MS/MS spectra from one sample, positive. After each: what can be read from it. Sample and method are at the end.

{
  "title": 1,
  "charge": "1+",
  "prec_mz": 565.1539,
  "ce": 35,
  "peakList": {"271.1130": [1000, "C20H15O+"],"272.0887": [785, "C12H16O7+•"],"273.1390": 730,"435.1076": [704, "C24H19O8+"],"434.1317": 301,"433.1272": [169, "C25H21O7+"],"405.2313": 38,"403.1678": 25,"404.1743": 24}
}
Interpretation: The ion is C26H29O14+. A better scan would help confirm this. Estimated probability 0.91. Retention time: 45.4 min.

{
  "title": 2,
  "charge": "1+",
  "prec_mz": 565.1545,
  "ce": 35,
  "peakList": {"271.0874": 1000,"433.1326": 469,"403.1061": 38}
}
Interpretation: Ion formula probably C26H29O14+. A better scan would help confirm this. Much of the strong signal is not assigned to this ion. Retention time: 45.2 min.

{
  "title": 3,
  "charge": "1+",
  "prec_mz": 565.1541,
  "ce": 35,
  "peakList": {"271.0804": [1000, "C12H15O7+"],"433.0838": 453,"272.0680": [299, "C15H12O5+•"],"434.1902": 179,"403.1696": 48,"404.1188": 15}
}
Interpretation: Ion formula probably C26H29O14+. A better scan would help confirm this. Estimated probability 0.90. Retention time: 45.3 min.

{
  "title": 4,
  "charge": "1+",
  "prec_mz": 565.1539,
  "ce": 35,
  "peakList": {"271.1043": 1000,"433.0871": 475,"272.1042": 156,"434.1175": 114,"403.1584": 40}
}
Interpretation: The ion is C26H29O14+. A better scan would help confirm this. Retention time: 45.5 min.

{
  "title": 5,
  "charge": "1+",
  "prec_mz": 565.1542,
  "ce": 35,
  "peakList": {"271.0802": [1000, "C12H15O7+"],"433.0655": 445,"403.2126": 29}
}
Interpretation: Ion formula probably C26H29O14+. A better scan would help confirm this. Estimated probability 0.90. Retention time: 45.2 min.

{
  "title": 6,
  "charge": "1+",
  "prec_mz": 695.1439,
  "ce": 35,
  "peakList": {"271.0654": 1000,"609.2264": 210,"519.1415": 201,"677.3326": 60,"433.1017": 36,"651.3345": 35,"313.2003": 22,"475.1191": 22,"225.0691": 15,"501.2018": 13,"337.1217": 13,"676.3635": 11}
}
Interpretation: Candidate ion formulas, none certain: C34H31O14S+, score 0.10. Retention time: 44.7 min.

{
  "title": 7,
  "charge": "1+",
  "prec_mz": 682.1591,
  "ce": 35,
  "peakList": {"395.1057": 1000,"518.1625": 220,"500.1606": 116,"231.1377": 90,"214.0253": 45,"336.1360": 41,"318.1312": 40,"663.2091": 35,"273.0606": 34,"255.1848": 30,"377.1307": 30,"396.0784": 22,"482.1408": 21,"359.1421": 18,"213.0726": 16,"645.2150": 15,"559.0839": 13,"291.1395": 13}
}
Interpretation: Candidate ion formulas, none certain: C40H25N3NaO7+, score 0.19. Retention time: 44.3 min.

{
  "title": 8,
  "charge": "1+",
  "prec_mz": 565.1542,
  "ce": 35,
  "peakList": {"271.0667": [1000, "C8H15O10+"],"433.1100": 503,"272.0544": 174,"434.2035": 119,"403.1395": [46, "C21H23O8+"]}
}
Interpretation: Ion formula probably C26H29O14+. Estimated probability 0.89. Retention time: 45.3 min.
Possible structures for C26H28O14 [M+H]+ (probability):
- Apiin, O=c1cc(-c2ccc(O)cc2)oc2cc(OC3OC(CO)C(O)C(O)C3OC3OCC(O)(CO)C3O)cc(O)c12 (0.26)
- something else (0.74)

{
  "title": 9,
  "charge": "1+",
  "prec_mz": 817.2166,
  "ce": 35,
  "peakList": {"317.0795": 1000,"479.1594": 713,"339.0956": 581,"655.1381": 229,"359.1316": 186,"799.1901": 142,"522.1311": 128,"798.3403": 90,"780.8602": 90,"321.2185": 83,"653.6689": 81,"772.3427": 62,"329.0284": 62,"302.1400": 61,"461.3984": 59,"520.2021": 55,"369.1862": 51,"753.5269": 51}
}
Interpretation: Ion formula probably C38H41O20+. A better scan would help confirm this. Retention time: 44.7 min.

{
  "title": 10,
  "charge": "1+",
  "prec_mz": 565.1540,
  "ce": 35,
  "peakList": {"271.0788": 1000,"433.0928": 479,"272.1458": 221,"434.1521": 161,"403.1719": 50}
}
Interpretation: Ion formula probably C26H29O14+. A better scan would help confirm this. Retention time: 45.3 min.

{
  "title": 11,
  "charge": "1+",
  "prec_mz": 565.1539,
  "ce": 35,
  "peakList": {"271.0753": [1000, "C19H11O2+"],"433.1266": [463, "C25H21O7+"],"272.0651": 217,"434.1179": 128,"403.1703": 45,"404.2357": 14}
}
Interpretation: Ion formula probably C26H29O14+. A better scan would help confirm this. Estimated probability 0.77. Retention time: 45.4 min.
Possible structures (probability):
- Apiin, O=c1cc(-c2ccc(O)cc2)oc2cc(OC3OC(CO)C(O)C(O)C3OC3OCC(O)(CO)C3O)cc(O)c12 as [M+H]+ (0.21)
- Pelargonidin 3-lathyroside, OCC1OC(Oc2cc3c(O)cc(O)cc3[o+]c2-c2ccc(O)cc2)C(OC2OCC(O)C(O)C2O)C(O)C1O as [M]+ (0.04)
- something else (0.75)

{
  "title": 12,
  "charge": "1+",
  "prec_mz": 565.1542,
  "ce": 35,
  "peakList": {"271.0660": [1000, "C8H15O10+"],"433.0757": [433, "C20H17O11+"],"403.1270": 33}
}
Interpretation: Ion formula probably C26H29O14+. A better scan would help confirm this. Estimated probability 0.83. Retention time: 45.2 min.

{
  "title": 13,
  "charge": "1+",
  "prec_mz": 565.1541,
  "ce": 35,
  "peakList": {"272.0457": 1000,"271.0972": [845, "C16H15O4+"],"434.1277": 546,"435.2045": 277,"273.1528": 271,"433.2448": 216,"404.1752": 45,"405.1812": 21,"403.1098": 18}
}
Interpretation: Ion formula probably C26H29O14+. A better scan would help confirm this. Estimated probability 0.83. Retention time: 45.3 min.

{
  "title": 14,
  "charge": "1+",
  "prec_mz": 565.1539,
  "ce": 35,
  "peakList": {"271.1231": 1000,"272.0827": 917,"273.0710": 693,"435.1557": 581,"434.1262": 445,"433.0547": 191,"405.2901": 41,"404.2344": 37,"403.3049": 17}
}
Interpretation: Ion formula probably C26H29O14+. A better scan would help confirm this. Much of the strong signal is not assigned to this ion. Retention time: 45.4 min.

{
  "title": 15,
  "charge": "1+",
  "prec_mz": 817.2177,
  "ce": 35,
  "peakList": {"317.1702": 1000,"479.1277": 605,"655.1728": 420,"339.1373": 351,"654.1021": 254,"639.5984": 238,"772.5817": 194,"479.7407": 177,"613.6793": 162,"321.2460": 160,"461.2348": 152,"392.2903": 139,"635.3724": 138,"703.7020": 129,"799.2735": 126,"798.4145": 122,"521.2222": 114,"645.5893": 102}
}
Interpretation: Ion formula probably C38H41O20+. A better scan would help confirm this. Much of the strong signal is not assigned to this ion. Retention time: 44.8 min.

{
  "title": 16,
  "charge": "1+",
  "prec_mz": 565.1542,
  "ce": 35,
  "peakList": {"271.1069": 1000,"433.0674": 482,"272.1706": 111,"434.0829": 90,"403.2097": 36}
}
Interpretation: Ion formula probably C26H29O14+. A better scan would help confirm this. Much of the strong signal is not assigned to this ion. Retention time: 45.2 min.

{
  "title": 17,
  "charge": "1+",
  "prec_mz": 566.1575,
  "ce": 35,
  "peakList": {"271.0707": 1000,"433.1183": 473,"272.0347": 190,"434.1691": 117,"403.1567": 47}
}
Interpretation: Ion formula probably C26H29O14+. The selected precursor is its M+1 isotope peak. Retention time: 45.3 min.

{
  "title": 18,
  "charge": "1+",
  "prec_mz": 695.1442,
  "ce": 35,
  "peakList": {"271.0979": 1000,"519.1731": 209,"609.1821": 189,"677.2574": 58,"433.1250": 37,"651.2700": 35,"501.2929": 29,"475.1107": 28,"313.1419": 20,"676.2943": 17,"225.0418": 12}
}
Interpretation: Candidate ion formulas, none certain: C41H25F2N2O5S+, score 0.26. Retention time: 44.8 min.

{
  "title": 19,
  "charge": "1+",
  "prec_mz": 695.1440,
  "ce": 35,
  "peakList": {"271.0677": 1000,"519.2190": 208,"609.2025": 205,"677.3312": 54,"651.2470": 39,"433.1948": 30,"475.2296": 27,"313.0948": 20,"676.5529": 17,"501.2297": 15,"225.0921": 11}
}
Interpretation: Unknown. Retention time: 44.8 min.

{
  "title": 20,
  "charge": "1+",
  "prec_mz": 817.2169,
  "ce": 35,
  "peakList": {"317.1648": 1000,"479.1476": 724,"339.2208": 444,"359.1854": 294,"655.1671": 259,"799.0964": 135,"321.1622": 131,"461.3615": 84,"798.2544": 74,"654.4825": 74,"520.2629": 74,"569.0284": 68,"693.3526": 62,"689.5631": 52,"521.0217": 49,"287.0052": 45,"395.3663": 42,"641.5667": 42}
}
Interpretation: Ion formula probably C38H41O20+. A better scan would help confirm this. Much of the strong signal is not assigned to this ion. Retention time: 44.8 min.

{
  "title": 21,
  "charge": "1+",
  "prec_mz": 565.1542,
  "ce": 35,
  "peakList": {"271.0959": [1000, "C16H15O4+"],"433.1215": 475,"272.0428": 247,"434.1286": 156,"403.1519": 49,"404.2195": 11}
}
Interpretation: Ion formula probably C26H29O14+. A better scan would help confirm this. Estimated probability 0.77. Retention time: 45.2 min.

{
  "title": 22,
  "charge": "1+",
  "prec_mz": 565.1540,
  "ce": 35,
  "peakList": {"272.1258": [1000, "C13H20O6+•"],"271.1020": [931, "C9H19O9+"],"434.1295": 636,"435.1290": [265, "C21H23O10+"],"273.1891": 246,"433.1348": [224, "C18H25O12+"],"404.1978": 70,"403.1481": 27,"405.2017": 16}
}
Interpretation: Ion formula probably C26H29O14+. A better scan would help confirm this. Estimated probability 0.83. Retention time: 45.4 min.

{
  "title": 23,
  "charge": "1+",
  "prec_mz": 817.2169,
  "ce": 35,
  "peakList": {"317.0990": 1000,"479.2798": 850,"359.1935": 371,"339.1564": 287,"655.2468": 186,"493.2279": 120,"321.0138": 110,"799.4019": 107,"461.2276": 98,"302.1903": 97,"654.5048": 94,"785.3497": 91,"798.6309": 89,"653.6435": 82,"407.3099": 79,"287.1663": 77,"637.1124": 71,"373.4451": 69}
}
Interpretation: Ion formula probably C38H41O20+. A better scan would help confirm this. Retention time: 44.7 min.

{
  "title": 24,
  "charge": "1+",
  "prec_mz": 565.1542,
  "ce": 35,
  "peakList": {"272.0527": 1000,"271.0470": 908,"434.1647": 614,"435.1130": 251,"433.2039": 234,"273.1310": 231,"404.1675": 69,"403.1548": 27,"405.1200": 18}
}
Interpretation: Ion formula probably C26H29O14+. A better scan would help confirm this. Retention time: 45.3 min.

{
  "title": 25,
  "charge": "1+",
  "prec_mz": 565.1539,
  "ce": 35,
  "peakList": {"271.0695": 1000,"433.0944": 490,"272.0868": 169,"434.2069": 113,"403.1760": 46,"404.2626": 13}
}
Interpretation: Ion formula probably C26H29O14+. A better scan would help confirm this. Much of the strong signal is not assigned to this ion. Retention time: 45.4 min.

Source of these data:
Listed for the study as a whole: Petroselinum crispum, blank sample
MS platform: LTQ-FT (Thermo Fisher Scientific)
Run details: organism: Petroselinum crispum; tissue: shoot; treatment: cultivation shelf grown, 34S labeled; cultivar: Paramount
Dataset: LC-MS analysis of parsley
